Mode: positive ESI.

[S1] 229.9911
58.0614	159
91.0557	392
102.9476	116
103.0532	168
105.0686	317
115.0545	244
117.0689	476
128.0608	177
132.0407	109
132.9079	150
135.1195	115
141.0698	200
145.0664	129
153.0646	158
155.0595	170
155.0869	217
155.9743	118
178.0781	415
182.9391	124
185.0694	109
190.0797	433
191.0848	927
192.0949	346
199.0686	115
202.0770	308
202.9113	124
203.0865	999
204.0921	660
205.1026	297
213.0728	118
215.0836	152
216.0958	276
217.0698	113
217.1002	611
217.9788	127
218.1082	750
Formula: undetermined. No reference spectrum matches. RT = 4.6 min

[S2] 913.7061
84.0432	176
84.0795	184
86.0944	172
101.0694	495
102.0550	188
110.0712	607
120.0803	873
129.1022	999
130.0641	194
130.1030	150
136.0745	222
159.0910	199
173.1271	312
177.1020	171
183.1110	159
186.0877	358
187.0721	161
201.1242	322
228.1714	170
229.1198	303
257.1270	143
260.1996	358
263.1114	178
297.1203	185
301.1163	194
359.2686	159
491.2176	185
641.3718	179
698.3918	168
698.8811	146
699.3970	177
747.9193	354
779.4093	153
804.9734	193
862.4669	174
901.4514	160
Fragments with one fitting formula: 120.0803 C8H10N+, 102.0550 C4H8NO2+, 84.0795 C5H10N+. Commonly read as 120.0803 (phenylalanine immonium), 84.0795 (lysine or pipecolate immonium), though other structures fit. Formula: undetermined. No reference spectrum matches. RT = 5.1 min

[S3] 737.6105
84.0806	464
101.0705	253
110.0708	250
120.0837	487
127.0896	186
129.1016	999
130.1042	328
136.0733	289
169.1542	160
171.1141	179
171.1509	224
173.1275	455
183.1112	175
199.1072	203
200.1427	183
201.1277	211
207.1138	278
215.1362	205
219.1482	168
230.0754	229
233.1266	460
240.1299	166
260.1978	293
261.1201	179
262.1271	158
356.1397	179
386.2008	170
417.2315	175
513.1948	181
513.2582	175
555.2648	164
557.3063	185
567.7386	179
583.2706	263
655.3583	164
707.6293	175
Fragments with one fitting formula: 101.0705 C4H9N2O+, 84.0806 C5H10N+. Commonly read as 84.0806 (lysine or pipecolate immonium), though other structures fit. Formula: undetermined. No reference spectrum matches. RT = 5.1 min

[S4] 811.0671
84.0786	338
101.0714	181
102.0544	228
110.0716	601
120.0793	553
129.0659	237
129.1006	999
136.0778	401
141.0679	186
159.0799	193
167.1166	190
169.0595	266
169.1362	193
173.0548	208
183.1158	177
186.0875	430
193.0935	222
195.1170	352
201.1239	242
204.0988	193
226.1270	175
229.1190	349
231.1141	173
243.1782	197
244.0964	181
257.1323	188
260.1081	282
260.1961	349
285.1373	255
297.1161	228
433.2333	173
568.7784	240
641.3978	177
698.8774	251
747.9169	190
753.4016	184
Fragments with one fitting formula: 173.0548 C6H9N2O4+, 102.0544 C4H8NO2+, 101.0714 C4H9N2O+. Formula: undetermined. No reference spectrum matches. RT = 5.1 min

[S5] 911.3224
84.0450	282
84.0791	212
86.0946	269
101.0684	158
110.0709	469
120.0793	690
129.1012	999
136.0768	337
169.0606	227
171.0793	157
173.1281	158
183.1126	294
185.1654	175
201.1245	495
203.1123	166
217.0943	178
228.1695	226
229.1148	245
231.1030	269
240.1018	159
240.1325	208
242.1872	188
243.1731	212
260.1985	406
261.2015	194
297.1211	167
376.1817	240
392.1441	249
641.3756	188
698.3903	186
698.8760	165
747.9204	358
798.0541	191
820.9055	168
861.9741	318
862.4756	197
Fragments with one fitting formula: 136.0768 C8H10NO+, 84.0450 C4H6NO+. Commonly read as 136.0768 (tyrosine immonium), 84.0450 (glutamate or glutamine fragment), though other structures fit. Formula: undetermined. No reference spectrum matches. RT = 5.2 min

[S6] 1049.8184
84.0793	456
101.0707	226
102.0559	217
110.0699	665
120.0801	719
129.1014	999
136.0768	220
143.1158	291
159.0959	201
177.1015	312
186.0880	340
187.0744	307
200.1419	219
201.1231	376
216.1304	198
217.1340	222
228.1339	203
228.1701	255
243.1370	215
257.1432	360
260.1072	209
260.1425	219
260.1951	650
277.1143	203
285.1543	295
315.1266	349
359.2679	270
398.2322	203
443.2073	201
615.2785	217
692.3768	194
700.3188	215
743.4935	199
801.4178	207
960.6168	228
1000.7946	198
Fragments with one fitting formula: 136.0768 C8H10NO+, 102.0559 C4H8NO2+, 101.0707 C4H9N2O+. Commonly read as 136.0768 (tyrosine immonium), though other structures fit. Formula: undetermined. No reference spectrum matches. RT = 5.2 min

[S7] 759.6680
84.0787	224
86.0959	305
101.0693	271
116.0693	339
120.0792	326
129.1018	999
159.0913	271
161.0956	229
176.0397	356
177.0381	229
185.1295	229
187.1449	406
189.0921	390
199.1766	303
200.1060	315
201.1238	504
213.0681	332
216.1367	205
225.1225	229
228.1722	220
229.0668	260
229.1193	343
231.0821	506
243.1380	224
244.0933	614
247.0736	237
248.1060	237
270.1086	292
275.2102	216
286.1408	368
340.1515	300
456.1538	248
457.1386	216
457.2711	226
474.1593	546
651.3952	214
Fragments with one fitting formula: 159.0913 C10H11N2+, 116.0693 C5H10NO2+, 86.0959 C5H12N+. Commonly read as 159.0913 (tryptophan immonium), 86.0959 (leucine or isoleucine immonium), though other structures fit. Formula: undetermined. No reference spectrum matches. RT = 5.9 min

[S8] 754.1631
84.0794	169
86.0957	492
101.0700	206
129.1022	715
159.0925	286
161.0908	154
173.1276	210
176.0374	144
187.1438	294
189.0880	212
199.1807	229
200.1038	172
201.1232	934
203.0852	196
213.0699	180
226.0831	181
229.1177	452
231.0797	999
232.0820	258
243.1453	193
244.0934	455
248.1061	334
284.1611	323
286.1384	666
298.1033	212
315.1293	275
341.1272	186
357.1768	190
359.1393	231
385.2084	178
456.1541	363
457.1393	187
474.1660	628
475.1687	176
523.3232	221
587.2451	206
Fragments with one fitting formula: 161.0908 C6H13N2O3+, 101.0700 C4H9N2O+, 86.0957 C5H12N+, 84.0794 C5H10N+. Commonly read as 86.0957 (leucine or isoleucine immonium), 84.0794 (lysine or pipecolate immonium), though other structures fit. Formula: undetermined. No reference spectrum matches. RT = 6.2 min

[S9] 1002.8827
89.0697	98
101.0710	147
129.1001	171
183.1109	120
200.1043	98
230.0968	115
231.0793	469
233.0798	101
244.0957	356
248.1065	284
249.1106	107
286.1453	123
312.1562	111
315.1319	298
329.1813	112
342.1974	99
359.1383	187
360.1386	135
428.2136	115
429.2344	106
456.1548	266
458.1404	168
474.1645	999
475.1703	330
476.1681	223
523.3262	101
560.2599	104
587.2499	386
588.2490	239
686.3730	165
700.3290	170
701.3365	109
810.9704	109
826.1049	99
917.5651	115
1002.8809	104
Fragments with one fitting formula: 101.0710 C4H9N2O+, 89.0697 C3H9N2O+. Formula: undetermined. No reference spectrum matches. RT = 7.2 min

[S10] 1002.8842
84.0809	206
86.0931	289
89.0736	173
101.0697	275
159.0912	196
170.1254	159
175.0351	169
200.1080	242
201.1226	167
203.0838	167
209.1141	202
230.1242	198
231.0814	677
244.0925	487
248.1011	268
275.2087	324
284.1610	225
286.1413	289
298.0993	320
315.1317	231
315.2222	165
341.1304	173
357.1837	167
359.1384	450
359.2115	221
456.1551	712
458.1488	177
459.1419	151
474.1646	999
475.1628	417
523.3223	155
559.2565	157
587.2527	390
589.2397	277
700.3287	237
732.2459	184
Fragments with one fitting formula: 159.0912 C10H11N2+, 101.0697 C4H9N2O+, 84.0809 C5H10N+. Commonly read as 159.0912 (tryptophan immonium), 84.0809 (lysine or pipecolate immonium), though other structures fit. Formula: undetermined. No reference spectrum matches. RT = 7.7 min

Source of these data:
Instrument: maXis
Study design: Fecal metabolomics of young male mice given human milk oligosaccharides or related oligosaccharides (2FL, 3SL, 6SL, GOS, pooled HMO) in drinking water. Feces were sampled before, during and after treatment to follow the metabolic effect over time.
Method: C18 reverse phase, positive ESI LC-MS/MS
Run type: blank
Repository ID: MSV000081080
